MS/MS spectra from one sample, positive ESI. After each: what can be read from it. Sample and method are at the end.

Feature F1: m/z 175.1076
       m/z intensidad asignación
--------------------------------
   51.0439         33
   70.0651         60   C4H8N+
   84.0808        100 C5H10N+ (C2H5NO3 lost)
  112.0758         97 C6H10NO+ (CH5NO2 lost)
  171.1904         36
Call: C7H15N2O3+; most likely C7H14N2O3 as [M+H]+. No structure assigned. Class: Carboxylic acids and derivatives. RT = 14.3 min Energy setting: 50.
Chance of each structure for C7H14N2O3 [M+H]+: N-epsilon-Formyl-L-lysine, NC(CCCCNC=O)C(=O)O (0.18) | 2,5-diamino-6-oxoheptanoic acid, CC(=O)C(N)CCC(N)C(=O)O (0.03) | CC(CCNC=O)C(N)C(=O)O (in silico) (0.03) | other (0.76)

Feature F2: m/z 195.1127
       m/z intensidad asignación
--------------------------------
   70.0650        100   C4H8N+
   98.0598         65 C5H8NO+ (C5H7NO lost)
  163.2934         45
  190.7083         50
  195.1117         61 C10H15N2O2+ precursor
Call: Ion formula C10H15N2O2+; adduct and structure open. The spectrum may be mixed. RT = 14.4 min Energy setting: 50.

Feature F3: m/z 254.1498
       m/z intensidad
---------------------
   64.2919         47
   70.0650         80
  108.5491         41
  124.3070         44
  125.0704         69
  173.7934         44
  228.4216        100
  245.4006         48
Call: Ion formula C12H20N3O3+; adduct and structure open. A better scan would help confirm this. Much of the strong signal is not assigned to this ion. RT = 14.4 min Energy setting: 50.

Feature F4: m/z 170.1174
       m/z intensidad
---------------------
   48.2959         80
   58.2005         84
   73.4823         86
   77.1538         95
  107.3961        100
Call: Ion formula C9H16NO2+; adduct and structure open. A better scan would help confirm this. Much of the strong signal is not assigned to this ion. RT = 14.5 min Energy setting: 50.

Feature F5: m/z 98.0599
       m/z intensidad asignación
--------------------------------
   46.0769         24
   50.1493         21
   70.0651        100 C4H8N+ (CO lost)
   98.0599         31 C5H8NO+ precursor
Call: Ion formula C5H8NO+; adduct and structure open. A better scan would help confirm this. RT = 14.5 min Energy setting: 50.

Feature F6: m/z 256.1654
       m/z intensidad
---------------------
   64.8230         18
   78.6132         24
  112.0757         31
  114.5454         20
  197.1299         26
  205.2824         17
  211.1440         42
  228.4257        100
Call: Ion formula C12H22N3O3+; adduct and structure open. A better scan would help confirm this. Much of the strong signal is not assigned to this ion. RT = 14.5 min Energy setting: 50.

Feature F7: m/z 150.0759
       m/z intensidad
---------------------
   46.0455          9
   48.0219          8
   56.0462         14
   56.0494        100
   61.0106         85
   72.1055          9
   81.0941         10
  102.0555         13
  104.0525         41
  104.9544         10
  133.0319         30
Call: Tentative composition C5H12NO4+. Much of the strong signal is not assigned to this ion. The spectrum may be mixed. RT = 14.6 min Energy setting: 50.

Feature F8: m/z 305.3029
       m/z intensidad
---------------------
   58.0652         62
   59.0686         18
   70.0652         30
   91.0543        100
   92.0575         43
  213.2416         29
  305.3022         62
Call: Benzododecinium, CCCCCCCCCCCC[N+](C)(C)Cc1ccccc1 or a close isomer (C21H38N, [M]+). Class: Benzene and substituted derivatives. The selected precursor is its M+1 isotope peak. RT = 14.6 min Energy setting: 50.

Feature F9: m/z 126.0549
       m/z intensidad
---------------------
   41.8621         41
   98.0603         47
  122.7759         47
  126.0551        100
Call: Ion formula C6H8NO2+; adduct and structure open. Possibly formed in the source. The spectrum may be mixed. RT = 14.6 min Energy setting: 50.

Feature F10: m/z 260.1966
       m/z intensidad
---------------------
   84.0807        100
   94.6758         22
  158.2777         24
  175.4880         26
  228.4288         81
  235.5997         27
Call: Ion formula C12H26N3O3+; adduct and structure open. A better scan would help confirm this. Much of the strong signal is not assigned to this ion. RT = 14.7 min Energy setting: 50.

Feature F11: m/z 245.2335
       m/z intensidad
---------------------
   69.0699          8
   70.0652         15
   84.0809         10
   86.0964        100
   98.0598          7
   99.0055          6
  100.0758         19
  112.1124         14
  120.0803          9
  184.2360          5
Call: Ranked ion formulas (unconfirmed): C12H29N4O+ (88% of fragment height). If right, neutral C12H28N4O, [M+H]+. If C12H29N4O+: peaks explained: 120.0803 C8H10N+, 112.1124 C7H14N+, 100.0758 C5H10NO+, 98.0598 C5H8NO+, 86.0964 C5H12N+, 84.0809 C5H10N+, 70.0652 C4H8N+, 69.0699 C5H9+. The spectrum may be mixed. RT = 14.8 min Energy setting: 50.

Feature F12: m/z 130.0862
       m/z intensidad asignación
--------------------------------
   56.0496          5 C3H6N+ (C3H6O2 lost)
   84.0443         33 C4H6NO+ (C2H6O lost)
   84.0807        100 C5H10N+ (CH2O2 lost)
  130.0861         21 C6H12NO2+ precursor
Call: Tentatively Pipecolic acid, O=C(O)C1CCCCN1 (C6H11NO2, [M+H]+). RT = 14.8 min Energy setting: 50.
Chance of each structure for C6H11NO2 [M+H]+: Pipecolic acid, O=C(O)C1CCCCN1 (0.70) | other (0.30)

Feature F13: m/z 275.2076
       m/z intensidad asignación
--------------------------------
   56.3886         10
   62.1925          9
   84.0807        100  C5H10N+
   98.0965         12  C6H12N+
  120.7602          9
  149.3068         10
  219.7571         11
  225.3426         11
  228.4049         20
  228.4320         20
Call: Tentative composition C12H27N4O3+. Class: Carboxylic acids and derivatives. RT = 14.9 min Energy setting: 50.

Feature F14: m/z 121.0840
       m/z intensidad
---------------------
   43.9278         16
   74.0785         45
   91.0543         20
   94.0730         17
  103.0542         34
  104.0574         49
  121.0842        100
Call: Ion formula C8H10N+; adduct and structure open. The selected precursor is its M+1 isotope peak. The spectrum may be mixed. RT = 14.9 min Energy setting: 50.

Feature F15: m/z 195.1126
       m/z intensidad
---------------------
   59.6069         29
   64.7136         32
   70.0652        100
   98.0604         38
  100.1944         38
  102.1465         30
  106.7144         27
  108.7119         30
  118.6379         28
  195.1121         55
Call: Tentatively O=C1C2CCCN2C(=O)C2CCCN12 or a related isomer (C10H14N2O2, [M+H]+). Much of the strong signal is not assigned to this ion. The spectrum may be mixed. RT = 15.0 min Energy setting: 50.

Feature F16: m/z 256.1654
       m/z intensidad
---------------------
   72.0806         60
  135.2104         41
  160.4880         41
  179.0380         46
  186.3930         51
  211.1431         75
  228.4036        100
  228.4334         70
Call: Ion formula C12H22N3O3+; adduct and structure open. A better scan would help confirm this. Much of the strong signal is not assigned to this ion. RT = 15.1 min Energy setting: 50.

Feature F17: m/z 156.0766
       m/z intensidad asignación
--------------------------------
   44.6736         11
   49.4091         13
   49.4160         12
  102.3864         13
  110.0710        100 C5H8N3+ histidine immonium
Call: [M+H]+ of C6H9N3O2, probably histidine, NC(Cc1c[nH]cn1)C(=O)O. Class: Carboxylic acids and derivatives. A better scan would help confirm this. RT = 15.1 min Energy setting: 50.
Chance of each structure for C6H9N3O2 [M+H]+: histidine, NC(Cc1c[nH]cn1)C(=O)O (0.84) | other (0.16)

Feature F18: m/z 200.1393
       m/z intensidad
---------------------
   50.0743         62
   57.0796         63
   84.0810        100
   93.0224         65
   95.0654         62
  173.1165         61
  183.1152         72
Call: Ion formula C9H18N3O2+; adduct and structure open. A better scan would help confirm this. RT = 15.1 min Energy setting: 50.

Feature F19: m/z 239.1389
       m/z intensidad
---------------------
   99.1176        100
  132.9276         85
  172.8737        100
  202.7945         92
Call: Tentative composition C12H19N2O3+. This ion alone may not settle the call. Much of the strong signal is not assigned to this ion. RT = 15.1 min Energy setting: 50.

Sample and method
Sample origin: Escherichia coli
Acquired on: Thermo Orbitrap Exploris 240
Time: 4 h
Strain: clinical isolate
Dose: 4x MIC
Material: culture supernatant
Dataset: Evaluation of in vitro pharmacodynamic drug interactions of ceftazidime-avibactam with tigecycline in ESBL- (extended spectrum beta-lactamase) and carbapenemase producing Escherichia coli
